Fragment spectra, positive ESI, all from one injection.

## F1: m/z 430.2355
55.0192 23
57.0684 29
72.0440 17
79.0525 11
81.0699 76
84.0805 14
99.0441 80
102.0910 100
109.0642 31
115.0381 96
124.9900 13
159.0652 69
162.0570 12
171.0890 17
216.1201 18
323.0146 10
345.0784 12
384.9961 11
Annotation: Fragments with one fitting formula: 115.0381 C5H7O3+, 84.0805 C5H10N+, 81.0699 C6H9+, 72.0440 C3H6NO+. Tentative formulas, best first: C20H36N3O5S+, score 0.08. tR 3.8 min.

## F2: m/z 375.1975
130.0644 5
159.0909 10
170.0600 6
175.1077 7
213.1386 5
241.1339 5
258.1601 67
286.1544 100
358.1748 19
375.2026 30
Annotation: Fragments with one fitting formula: 159.0909 C10H11N2+. Tentative formulas, best first: C17H28N4NaO4+, score 0.14. tR 2.6 min.

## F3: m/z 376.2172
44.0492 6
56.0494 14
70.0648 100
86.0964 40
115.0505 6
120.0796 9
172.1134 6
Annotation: Fragments with one fitting formula: 86.0964 C5H12N+, 70.0648 C4H8N+, 56.0494 C3H6N+, 44.0492 C2H6N+. tR 3.2 min.

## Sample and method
Sample origin: Penicillium atrosanguineum
MS platform: 6545 Q-TOF LC/MS
Study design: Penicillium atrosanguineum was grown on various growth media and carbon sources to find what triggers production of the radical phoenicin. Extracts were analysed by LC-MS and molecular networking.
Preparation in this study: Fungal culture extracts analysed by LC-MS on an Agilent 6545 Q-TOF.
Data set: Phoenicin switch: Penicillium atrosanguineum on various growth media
